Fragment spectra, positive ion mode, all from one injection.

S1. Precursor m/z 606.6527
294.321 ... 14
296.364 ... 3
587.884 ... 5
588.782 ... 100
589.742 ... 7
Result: Likely inorganic or metal-containing ion. This scan alone may not settle the call. RT 4192 s.

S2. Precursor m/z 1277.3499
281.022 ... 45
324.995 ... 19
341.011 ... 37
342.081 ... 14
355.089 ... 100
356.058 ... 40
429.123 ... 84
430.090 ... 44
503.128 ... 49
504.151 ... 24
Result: Likely siloxane background ion. This scan alone may not settle the call. RT 4198 s.

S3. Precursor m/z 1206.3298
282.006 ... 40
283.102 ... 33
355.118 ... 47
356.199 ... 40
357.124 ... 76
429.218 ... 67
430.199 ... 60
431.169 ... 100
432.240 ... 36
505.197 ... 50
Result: Likely siloxane background ion. This scan alone may not settle the call. RT 4179 s.

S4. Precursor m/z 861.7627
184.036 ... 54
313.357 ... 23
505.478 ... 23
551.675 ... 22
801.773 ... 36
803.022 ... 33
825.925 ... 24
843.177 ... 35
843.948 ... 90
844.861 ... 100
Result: Ion formula probably C53H101N2O6+. This ion alone may not settle the call. RT 4183 s.

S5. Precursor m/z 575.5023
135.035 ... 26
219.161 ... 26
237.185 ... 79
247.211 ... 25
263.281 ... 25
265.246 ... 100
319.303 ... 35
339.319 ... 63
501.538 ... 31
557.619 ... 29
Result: Ion formula probably C37H67O4+. This scan alone may not settle the call. Much of the strong signal is not assigned to this ion. RT 4186 s.

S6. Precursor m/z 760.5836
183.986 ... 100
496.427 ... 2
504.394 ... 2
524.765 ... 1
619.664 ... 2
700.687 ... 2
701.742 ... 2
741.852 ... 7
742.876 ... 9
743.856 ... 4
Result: The ion is C42H83NO8P+. This scan alone may not settle the call. RT 4199 s.

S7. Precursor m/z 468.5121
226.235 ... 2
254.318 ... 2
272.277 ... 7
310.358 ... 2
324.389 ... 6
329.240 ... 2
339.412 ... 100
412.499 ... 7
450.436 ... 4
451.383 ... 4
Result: The ion is C31H66NO+. This scan alone may not settle the call. Much of the strong signal is not assigned to this ion. RT 4203 s.

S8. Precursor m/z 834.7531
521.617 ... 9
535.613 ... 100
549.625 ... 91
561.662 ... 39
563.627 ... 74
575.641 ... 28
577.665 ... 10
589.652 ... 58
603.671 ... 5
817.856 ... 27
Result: Ion formula probably C52H100NO6+. This scan alone may not settle the call. RT 4202 s.

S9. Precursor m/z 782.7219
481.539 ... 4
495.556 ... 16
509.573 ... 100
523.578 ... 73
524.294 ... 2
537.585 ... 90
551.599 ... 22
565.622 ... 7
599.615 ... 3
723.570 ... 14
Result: Ion formula probably C48H96NO6+. RT 4193 s.

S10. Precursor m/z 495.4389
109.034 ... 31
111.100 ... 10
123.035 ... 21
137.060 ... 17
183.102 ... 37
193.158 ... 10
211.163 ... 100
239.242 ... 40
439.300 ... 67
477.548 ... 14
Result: The ion is C31H59O4+. This scan alone may not settle the call. Much of the strong signal is not assigned to this ion. RT 4178 s.

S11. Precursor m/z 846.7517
524.637 ... 2
547.601 ... 69
549.615 ... 5
573.675 ... 3
575.611 ... 100 <C40H79O+>
577.587 ... 5
601.658 ... 7
603.640 ... 8
811.806 ... 2
829.782 ... 23
Result: Likely formula C53H96O6 ([M+NH4]+, ion C53H100NO6+). Class: Glycerolipids. This scan alone may not settle the call. RT 4180 s.

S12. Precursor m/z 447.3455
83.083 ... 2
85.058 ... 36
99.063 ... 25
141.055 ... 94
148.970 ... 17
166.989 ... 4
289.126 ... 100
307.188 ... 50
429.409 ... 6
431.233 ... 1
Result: Ion formula probably C28H47O4+. This scan alone may not settle the call. Much of the strong signal is not assigned to this ion. RT 4181 s.

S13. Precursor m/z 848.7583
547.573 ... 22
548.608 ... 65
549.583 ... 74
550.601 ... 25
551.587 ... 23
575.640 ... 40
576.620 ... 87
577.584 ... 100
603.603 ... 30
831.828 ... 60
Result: The ion is C53H100NO6+. What was isolated is the M+2 isotope of that ion. RT 4186 s.

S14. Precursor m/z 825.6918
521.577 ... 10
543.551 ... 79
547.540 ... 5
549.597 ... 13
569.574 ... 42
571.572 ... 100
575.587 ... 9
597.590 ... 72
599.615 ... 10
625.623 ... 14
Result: The ion is C51H94NaO6+. This scan alone may not settle the call. RT 4181 s.

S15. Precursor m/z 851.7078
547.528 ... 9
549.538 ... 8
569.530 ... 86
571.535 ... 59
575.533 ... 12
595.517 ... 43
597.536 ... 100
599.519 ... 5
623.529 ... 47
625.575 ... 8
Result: Ion formula probably C53H96NaO6+. This scan alone may not settle the call. RT 4191 s.

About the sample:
Species: Homo sapiens
Mass spectrometer: LTQ Orbitrap Velos
Material: Calu-3 2B4 cells
Time: 0 hours
Method: lipidomics, positive mode
Treatment: MERS-CoV delta4b mutant infection
Project: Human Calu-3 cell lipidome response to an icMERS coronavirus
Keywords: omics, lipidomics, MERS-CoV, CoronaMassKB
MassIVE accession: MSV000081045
